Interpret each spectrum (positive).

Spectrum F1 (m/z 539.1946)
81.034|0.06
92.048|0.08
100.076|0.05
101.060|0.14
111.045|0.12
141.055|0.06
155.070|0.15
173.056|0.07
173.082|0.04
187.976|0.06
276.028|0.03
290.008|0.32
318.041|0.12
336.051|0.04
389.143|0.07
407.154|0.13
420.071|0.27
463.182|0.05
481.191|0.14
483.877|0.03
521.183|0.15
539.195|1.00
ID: Losses from the precursor: C5H8O4 to 407.154. By mass alone: 173.056 C6H9N2O4+, 81.034 C5H5O+. RT 362 s.

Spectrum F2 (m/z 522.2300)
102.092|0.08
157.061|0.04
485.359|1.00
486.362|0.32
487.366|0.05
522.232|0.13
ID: Ion formula probably C21H36N3O12+. A better scan would help confirm this. Some main peaks are unassigned, so the spectrum may be mixed. RT 347 s.

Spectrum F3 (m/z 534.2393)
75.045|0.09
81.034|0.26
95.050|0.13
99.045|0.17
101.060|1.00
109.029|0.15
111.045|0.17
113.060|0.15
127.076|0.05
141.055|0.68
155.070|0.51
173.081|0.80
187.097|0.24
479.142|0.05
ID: Ion formula probably C20H40NO15+. Estimated probability 0.51. RT 352 s.
Assigned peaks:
75.045 C3H7O2+
81.034 C5H5O+
95.050 C6H7O+
99.045 C5H7O2+
101.060 C5H9O2+
109.029 C6H5O2+
111.045 C6H7O2+
113.060 C6H9O2+
127.076 C7H11O2+
141.055 C7H9O3+
155.070 C8H11O3+
173.081 C8H13O4+
187.097 C9H15O4+

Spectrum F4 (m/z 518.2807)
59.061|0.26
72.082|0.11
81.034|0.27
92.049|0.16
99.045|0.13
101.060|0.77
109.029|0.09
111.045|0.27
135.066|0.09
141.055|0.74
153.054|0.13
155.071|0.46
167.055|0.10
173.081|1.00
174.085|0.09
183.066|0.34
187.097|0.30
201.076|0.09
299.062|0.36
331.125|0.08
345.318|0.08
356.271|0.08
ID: By mass alone: 72.082 C4H10N+, 59.061 C2H7N2+. RT 354 s.

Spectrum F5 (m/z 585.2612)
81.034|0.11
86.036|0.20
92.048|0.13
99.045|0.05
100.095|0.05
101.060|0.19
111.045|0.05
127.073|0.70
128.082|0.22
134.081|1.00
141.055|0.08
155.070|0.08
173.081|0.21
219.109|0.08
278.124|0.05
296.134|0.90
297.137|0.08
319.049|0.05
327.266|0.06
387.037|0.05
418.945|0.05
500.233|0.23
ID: By mass alone: 134.081 C5H12NO3+, 128.082 C5H10N3O+, 99.045 C5H7O2+. RT 350 s.

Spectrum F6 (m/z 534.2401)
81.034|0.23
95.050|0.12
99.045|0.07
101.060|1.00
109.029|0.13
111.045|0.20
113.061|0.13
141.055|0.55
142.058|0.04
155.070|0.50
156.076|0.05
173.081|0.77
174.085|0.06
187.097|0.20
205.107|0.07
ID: Ion formula probably C20H40NO15+. Estimated probability 0.51. RT 360 s.
Assigned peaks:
81.034 C5H5O+
95.050 C6H7O+
99.045 C5H7O2+
101.060 C5H9O2+
109.029 C6H5O2+
111.045 C6H7O2+
113.061 C6H9O2+
141.055 C7H9O3+
155.070 C8H11O3+
173.081 C8H13O4+
187.097 C9H15O4+
205.107 C9H17O5+

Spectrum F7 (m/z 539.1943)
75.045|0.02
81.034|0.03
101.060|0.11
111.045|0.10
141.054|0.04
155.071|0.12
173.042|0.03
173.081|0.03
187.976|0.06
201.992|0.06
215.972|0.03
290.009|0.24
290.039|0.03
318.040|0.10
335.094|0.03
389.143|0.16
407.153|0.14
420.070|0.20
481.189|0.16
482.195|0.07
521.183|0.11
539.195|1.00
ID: Losses from the precursor: C5H8O4 to 407.153. By mass alone: 75.045 C3H7O2+. Ranked ion formulas (unconfirmed): C27H28FN4O7+, score 0.08. RT 354 s.

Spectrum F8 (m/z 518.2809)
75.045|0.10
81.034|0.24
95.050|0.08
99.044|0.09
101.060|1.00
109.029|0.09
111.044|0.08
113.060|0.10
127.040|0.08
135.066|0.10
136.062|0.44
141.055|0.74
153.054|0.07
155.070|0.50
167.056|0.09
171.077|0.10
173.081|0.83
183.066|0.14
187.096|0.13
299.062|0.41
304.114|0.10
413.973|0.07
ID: By mass alone: 171.077 C7H11N2O3+, 95.050 C6H7O+, 81.034 C5H5O+, 75.045 C3H7O2+. RT 362 s.

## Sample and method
Species: Nostoc punctiforme
MS platform: Q Exactive
Preparation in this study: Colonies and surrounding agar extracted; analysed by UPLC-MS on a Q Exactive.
Genotype: pks2 knockout
Extract: colony and surrounding agar
Strain: ATCC 29133 (PCC 73102)
Data set: Nostoc punctiforme ATCC 29133
